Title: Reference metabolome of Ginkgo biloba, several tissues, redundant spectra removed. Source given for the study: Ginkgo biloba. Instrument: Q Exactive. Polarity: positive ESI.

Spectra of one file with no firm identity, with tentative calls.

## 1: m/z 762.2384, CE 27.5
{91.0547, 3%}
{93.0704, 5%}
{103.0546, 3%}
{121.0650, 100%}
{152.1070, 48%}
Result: Low-mass fragments fit 152.1070 C9H14NO+, 121.0650 C8H9O+, 93.0704 C7H9+. No confident formula. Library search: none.

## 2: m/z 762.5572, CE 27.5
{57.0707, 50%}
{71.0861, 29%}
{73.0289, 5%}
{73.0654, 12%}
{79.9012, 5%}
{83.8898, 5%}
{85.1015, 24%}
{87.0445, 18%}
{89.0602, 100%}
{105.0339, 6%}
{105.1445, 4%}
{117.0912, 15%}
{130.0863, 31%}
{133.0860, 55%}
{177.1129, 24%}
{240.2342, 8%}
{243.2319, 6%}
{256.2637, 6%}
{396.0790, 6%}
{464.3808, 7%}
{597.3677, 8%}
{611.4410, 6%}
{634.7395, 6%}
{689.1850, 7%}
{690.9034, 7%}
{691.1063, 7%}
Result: Tentative composition C37H80NO14+. Likely class: Organooxygen compounds. Confidence 0.88.
Annotated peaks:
- 57.0707 = C4H9+
- 71.0861 = C5H11+
- 73.0289 = C3H5O2+
- 73.0654 = C4H9O+
- 85.1015 = C6H13+
- 87.0445 = C4H7O2+
- 89.0602 = C4H9O2+
- 105.0339 = C7H5O+
- 117.0912 = C6H13O2+
- 133.0860 = C6H13O3+
- 177.1129 = C8H17O4+
- 243.2319 = C15H31O2+
- 256.2637 = C16H34NO+

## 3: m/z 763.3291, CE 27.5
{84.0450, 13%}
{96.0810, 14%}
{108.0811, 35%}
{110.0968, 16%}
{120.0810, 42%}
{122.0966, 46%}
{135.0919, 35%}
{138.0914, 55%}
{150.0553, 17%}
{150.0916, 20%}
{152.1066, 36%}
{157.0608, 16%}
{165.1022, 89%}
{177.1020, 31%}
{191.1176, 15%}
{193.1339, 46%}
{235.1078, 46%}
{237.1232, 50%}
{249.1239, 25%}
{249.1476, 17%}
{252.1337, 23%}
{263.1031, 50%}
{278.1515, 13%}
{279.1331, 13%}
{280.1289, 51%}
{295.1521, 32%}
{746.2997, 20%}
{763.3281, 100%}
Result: Low-mass fragments fit 165.1022 C9H13N2O+, 157.0608 C6H9N2O3+, 150.0916 C9H12NO+, 138.0914 C8H12NO+, 135.0919 C8H11N2+, 122.0966 C8H12N+, 120.0810 C8H10N+, 110.0968 C7H12N+, 108.0811 C7H10N+, 96.0810 C6H10N+. Commonly read as 120.0810 (phenylalanine immonium), though other structures fit. No confident formula. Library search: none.

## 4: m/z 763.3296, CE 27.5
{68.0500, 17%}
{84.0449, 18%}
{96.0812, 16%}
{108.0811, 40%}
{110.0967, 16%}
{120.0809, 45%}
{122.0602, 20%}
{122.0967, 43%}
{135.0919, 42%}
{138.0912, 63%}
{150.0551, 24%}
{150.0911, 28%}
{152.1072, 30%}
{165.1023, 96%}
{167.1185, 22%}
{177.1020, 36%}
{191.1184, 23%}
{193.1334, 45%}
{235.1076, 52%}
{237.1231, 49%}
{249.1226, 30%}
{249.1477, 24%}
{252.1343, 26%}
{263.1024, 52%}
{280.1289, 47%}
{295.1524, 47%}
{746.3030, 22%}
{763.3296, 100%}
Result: Losses from the precursor: NH3 to 746.3030. Low-mass fragments fit 167.1185 C9H15N2O+, 165.1023 C9H13N2O+, 152.1072 C9H14NO+, 150.0911 C9H12NO+, 138.0912 C8H12NO+, 135.0919 C8H11N2+, 122.0967 C8H12N+, 122.0602 C7H8NO+, 120.0809 C8H10N+, 110.0967 C7H12N+, 108.0811 C7H10N+, 96.0812 C6H10N+, 84.0449 C4H6NO+, 68.0500 C4H6N+. Commonly read as 120.0809 (phenylalanine immonium), 84.0449 (glutamate or glutamine fragment), though other structures fit. No confident formula. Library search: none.

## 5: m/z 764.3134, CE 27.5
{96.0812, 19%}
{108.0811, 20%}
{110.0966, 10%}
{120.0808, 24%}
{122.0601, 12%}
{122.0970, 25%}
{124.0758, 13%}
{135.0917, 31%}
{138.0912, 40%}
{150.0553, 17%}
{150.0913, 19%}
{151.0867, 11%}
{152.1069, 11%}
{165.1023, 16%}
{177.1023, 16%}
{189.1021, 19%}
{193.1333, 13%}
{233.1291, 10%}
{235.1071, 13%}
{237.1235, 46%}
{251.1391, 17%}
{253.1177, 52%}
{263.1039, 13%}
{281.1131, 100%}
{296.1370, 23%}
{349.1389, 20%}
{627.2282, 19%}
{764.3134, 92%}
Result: Low-mass fragments fit 165.1023 C9H13N2O+, 152.1069 C9H14NO+, 151.0867 C8H11N2O+, 150.0913 C9H12NO+, 138.0912 C8H12NO+, 135.0917 C8H11N2+, 124.0758 C7H10NO+, 122.0970 C8H12N+, 122.0601 C7H8NO+, 120.0808 C8H10N+, 110.0966 C7H12N+, 108.0811 C7H10N+, 96.0812 C6H10N+. Commonly read as 120.0808 (phenylalanine immonium), though other structures fit. No confident formula. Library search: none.

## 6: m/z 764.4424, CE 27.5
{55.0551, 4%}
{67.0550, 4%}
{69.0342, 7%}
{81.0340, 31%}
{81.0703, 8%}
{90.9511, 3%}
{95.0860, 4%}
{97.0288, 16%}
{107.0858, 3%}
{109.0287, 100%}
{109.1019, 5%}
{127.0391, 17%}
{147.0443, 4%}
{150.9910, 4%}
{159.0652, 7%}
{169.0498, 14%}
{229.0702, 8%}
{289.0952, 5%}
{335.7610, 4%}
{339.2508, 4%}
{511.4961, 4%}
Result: Low-mass fragments fit 169.0498 C8H9O4+, 159.0652 C7H11O4+, 127.0391 C6H7O3+, 109.0287 C6H5O2+, 97.0288 C5H5O2+, 81.0703 C6H9+, 81.0340 C5H5O+. No confident formula. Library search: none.

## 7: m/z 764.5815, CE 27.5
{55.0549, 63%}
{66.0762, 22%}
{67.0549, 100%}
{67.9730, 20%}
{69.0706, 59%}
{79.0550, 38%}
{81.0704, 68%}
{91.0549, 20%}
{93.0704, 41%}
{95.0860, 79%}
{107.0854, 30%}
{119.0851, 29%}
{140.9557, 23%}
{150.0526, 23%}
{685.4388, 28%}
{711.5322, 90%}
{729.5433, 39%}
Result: Low-mass fragments fit 107.0854 C8H11+, 95.0860 C7H11+, 93.0704 C7H9+, 81.0704 C6H9+. No confident formula. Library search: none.

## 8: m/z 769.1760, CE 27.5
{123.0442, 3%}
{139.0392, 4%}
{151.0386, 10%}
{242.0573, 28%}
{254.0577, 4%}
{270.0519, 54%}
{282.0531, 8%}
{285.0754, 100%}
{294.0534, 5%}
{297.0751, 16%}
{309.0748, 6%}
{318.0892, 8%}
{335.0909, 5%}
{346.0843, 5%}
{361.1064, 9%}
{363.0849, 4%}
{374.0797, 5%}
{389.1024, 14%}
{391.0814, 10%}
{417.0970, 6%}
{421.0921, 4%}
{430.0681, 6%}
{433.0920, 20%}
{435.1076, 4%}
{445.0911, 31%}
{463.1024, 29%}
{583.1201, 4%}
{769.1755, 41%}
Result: Tentative composition C40H33O16+. Confidence 0.71.
Annotated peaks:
- 151.0386 = C8H7O3+
- 242.0573 = C14H10O4+•
- 270.0519 = C15H10O5+•
- 285.0754 = C16H13O5+
- 297.0751 = C17H13O5+
- 335.0909 = C20H15O5+
- 361.1064 = C22H17O5+
- 389.1024 = C23H17O6+
- 391.0814 = C22H15O7+
- 417.0970 = C24H17O7+
- 421.0921 = C23H17O8+
- 433.0920 = C24H17O8+
- 435.1076 = C24H19O8+
- 445.0911 = C25H17O8+
- 463.1024 = C25H19O9+
- 769.1755 = C40H33O16+ (precursor)

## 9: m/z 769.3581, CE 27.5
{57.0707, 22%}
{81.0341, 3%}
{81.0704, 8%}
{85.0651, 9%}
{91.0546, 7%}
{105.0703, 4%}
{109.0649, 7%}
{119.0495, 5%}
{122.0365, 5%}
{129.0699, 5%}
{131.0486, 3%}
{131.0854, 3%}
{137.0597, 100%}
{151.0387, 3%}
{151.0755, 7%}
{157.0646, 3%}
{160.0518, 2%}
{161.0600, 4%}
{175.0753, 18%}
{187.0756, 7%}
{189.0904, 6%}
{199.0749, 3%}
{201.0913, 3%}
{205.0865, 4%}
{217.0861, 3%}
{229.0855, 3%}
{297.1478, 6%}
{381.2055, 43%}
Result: Low-mass fragments fit 151.0755 C9H11O2+, 109.0649 C7H9O+, 91.0546 C7H7+, 85.0651 C5H9O+, 81.0704 C6H9+. No confident formula. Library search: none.

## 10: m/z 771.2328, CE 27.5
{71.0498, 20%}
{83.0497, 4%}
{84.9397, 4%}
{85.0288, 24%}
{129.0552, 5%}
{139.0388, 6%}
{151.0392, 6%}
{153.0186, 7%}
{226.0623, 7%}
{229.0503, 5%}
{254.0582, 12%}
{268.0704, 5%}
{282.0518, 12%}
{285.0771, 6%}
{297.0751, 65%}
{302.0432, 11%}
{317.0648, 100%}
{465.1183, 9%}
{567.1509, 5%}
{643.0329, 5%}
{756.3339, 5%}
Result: The ion is C34H43O20+. Likely class: Flavonoids. Confidence 0.98.
Annotated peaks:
- 71.0498 = C4H7O+
- 85.0288 = C4H5O2+
- 129.0552 = C6H9O3+
- 139.0388 = C7H7O3+
- 151.0392 = C8H7O3+
- 153.0186 = C7H5O4+
- 229.0503 = C13H9O4+
- 254.0582 = C15H10O4+•
- 282.0518 = C16H10O5+•
- 297.0751 = C17H13O5+
- 302.0432 = C15H10O7+•

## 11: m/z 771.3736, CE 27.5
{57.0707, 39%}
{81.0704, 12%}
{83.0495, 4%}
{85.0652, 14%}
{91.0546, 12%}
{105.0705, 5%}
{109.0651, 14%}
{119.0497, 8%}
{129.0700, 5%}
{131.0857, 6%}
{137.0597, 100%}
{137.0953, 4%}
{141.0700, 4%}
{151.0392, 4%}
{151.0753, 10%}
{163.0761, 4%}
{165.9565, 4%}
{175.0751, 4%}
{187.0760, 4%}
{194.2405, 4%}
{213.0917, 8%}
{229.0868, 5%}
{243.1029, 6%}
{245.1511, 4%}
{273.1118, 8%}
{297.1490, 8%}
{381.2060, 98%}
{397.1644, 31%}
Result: Low-mass fragments fit 131.0857 C10H11+, 109.0651 C7H9O+, 91.0546 C7H7+, 85.0652 C5H9O+, 81.0704 C6H9+. No confident formula. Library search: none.

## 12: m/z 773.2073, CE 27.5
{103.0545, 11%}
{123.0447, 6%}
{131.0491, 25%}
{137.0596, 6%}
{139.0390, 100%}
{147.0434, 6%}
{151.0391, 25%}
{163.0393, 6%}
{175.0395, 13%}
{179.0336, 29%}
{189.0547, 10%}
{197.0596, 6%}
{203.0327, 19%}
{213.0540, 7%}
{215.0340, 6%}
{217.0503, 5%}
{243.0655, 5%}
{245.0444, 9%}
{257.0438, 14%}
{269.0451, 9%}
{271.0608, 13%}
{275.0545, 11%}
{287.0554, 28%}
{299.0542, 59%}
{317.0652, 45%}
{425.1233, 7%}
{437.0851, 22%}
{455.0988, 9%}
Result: Tentative composition C40H37O16+. Confidence 0.61.
Annotated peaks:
- 103.0545 = C8H7+
- 123.0447 = C7H7O2+
- 131.0491 = C9H7O+
- 137.0596 = C8H9O2+
- 139.0390 = C7H7O3+
- 147.0434 = C9H7O2+
- 151.0391 = C8H7O3+
- 163.0393 = C9H7O3+
- 175.0395 = C10H7O3+
- 179.0336 = C9H7O4+
- 189.0547 = C11H9O3+
- 197.0596 = C13H9O2+
- 213.0540 = C13H9O3+
- 215.0340 = C12H7O4+
- 217.0503 = C12H9O4+
- 243.0655 = C14H11O4+
- 245.0444 = C13H9O5+
- 257.0438 = C14H9O5+
- 269.0451 = C15H9O5+
- 271.0608 = C15H11O5+
- 275.0545 = C14H11O6+
- 287.0554 = C15H11O6+
- 317.0652 = C16H13O7+
- 425.1233 = C23H21O8+
- 455.0988 = C23H19O10+

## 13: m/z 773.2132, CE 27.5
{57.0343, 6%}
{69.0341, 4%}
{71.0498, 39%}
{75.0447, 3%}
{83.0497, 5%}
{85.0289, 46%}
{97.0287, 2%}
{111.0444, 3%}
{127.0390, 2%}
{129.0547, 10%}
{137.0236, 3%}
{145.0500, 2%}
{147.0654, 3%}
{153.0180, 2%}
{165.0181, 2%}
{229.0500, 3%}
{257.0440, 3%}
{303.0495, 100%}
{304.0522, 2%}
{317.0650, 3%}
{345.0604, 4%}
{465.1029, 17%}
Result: C33H41O21+; most likely C33H40O21 as [M+H]+. No structure assigned. Likely class: Flavonoids. Confidence 0.96.
Annotated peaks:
- 57.0343 = C3H5O+
- 69.0341 = C4H5O+
- 71.0498 = C4H7O+
- 83.0497 = C5H7O+
- 85.0289 = C4H5O2+
- 129.0547 = C6H9O3+
- 303.0495 = C15H11O7+
- 465.1029 = C21H21O12+
Candidates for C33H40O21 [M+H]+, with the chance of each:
- CC1OC(OC2C(Oc3c(-c4ccc(O)c(O)c4)oc4cc(OC5OC(CO)C(O)C(O)C5O)cc(O)c4c3=O)OC(CO)C(O)C2O)C(O)C(O)C1O: 0.08
- CC1OC(OCC2OC(Oc3c(-c4ccc(O)cc4)oc4cc(O)c(OC5OC(CO)C(O)C(O)C5O)c(O)c4c3=O)C(O)C(O)C2O)C(O)C(O)C1O: 0.04
- CC1OC(OCC2OC(Oc3cc(O)c4c(=O)c(OC5OC(CO)C(O)C(O)C5O)c(-c5ccc(O)c(O)c5)oc4c3)C(O)C(O)C2O)C(O)C(O)C1O: 0.03
- not listed: 0.85

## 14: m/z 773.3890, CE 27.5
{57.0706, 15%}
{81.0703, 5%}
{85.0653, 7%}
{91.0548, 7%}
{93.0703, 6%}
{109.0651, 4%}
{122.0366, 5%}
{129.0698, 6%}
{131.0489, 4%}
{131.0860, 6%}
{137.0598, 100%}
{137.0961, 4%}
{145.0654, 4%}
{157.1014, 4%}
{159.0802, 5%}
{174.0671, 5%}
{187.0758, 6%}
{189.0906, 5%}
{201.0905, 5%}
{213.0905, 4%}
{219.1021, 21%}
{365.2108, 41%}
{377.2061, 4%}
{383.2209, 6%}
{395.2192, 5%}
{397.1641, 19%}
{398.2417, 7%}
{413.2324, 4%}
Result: Low-mass fragments fit 131.0860 C10H11+, 129.0698 C10H9+, 93.0703 C7H9+, 91.0548 C7H7+, 85.0653 C5H9O+, 81.0703 C6H9+. No confident formula. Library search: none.

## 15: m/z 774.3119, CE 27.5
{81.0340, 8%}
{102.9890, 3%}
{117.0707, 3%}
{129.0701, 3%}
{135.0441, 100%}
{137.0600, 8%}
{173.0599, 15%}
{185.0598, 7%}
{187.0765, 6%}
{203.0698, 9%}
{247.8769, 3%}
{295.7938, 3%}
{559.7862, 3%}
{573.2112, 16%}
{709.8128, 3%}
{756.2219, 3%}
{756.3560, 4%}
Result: Low-mass fragments fit 137.0600 C8H9O2+, 81.0340 C5H5O+. No confident formula. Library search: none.
